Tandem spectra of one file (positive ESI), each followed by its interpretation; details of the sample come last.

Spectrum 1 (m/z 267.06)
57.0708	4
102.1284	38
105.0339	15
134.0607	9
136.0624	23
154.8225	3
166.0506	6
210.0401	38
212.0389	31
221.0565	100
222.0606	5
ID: No confident formula. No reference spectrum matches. Observed at 6.3 min.

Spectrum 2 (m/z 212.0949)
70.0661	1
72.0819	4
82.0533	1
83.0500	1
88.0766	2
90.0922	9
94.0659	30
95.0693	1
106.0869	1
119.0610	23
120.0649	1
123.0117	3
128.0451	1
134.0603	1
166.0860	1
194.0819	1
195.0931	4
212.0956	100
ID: Low-mass fragments fit 119.0610 C7H7N2+, 94.0659 C6H8N+, 90.0922 C4H12NO+, 88.0766 C4H10NO+, 72.0819 C4H10N+. No confident formula. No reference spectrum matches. Observed at 6.4 min.

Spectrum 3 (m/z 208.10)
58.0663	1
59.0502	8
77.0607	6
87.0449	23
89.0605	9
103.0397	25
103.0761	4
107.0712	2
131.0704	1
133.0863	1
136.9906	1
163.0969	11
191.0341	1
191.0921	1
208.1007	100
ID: Low-mass fragments fit 107.0712 C4H11O3+, 103.0761 C5H11O2+, 103.0397 C4H7O3+, 89.0605 C4H9O2+, 87.0449 C4H7O2+, 77.0607 C3H9O2+, 59.0502 C3H7O+. No confident formula. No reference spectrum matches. Observed at 6.4 min.

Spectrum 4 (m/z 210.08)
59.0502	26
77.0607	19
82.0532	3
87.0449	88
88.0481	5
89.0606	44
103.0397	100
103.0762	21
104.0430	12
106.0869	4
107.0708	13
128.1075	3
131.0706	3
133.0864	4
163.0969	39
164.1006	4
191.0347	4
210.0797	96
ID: Low-mass fragments fit 107.0708 C4H11O3+, 103.0762 C5H11O2+, 103.0397 C4H7O3+, 89.0606 C4H9O2+, 87.0449 C4H7O2+, 77.0607 C3H9O2+, 59.0502 C3H7O+. No confident formula. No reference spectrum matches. Observed at 6.4 min.

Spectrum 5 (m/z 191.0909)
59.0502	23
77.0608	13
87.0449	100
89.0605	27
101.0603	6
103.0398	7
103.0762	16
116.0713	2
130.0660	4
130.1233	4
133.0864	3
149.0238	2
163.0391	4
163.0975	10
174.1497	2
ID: Low-mass fragments fit 103.0762 C5H11O2+, 103.0398 C4H7O3+, 89.0605 C4H9O2+, 87.0449 C4H7O2+, 77.0608 C3H9O2+, 59.0502 C3H7O+. No confident formula. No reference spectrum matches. Observed at 6.4 min.

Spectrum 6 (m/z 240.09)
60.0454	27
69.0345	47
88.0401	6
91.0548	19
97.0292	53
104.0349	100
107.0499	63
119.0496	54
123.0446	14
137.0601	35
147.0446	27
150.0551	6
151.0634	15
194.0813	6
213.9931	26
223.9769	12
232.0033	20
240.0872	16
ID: Low-mass fragments fit 104.0349 C3H6NO3+, 91.0548 C7H7+, 88.0401 C3H6NO2+, 69.0345 C4H5O+, 60.0454 C2H6NO+. No confident formula. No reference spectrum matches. Observed at 6.4 min.

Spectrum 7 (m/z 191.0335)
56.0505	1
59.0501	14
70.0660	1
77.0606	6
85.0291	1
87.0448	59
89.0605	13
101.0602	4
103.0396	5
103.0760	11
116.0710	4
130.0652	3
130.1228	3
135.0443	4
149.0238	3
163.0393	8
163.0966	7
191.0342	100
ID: Low-mass fragments fit 116.0710 C5H10NO2+, 103.0396 C4H7O3+, 87.0448 C4H7O2+, 77.0606 C3H9O2+. No confident formula. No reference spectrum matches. Observed at 6.5 min.

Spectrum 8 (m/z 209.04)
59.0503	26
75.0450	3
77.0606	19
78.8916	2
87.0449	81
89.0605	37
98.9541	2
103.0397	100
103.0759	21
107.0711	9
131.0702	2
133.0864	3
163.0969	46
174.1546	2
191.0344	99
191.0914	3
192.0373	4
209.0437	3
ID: No confident formula. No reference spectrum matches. Observed at 6.5 min.

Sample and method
Organism: Rhodospirillales_bacterium
Instrument: Q Exactive
Study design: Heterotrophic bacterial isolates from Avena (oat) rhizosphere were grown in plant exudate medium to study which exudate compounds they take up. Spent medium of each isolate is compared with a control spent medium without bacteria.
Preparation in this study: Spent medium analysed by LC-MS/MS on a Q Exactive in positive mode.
Sample metadata: material: spent medium; treatment: bacterial isolate incubation in plant exudates; method: Q Exactive, positive mode, LC-MS/MS; strain: URHD0017
Title: Avena isolates exudates uptake
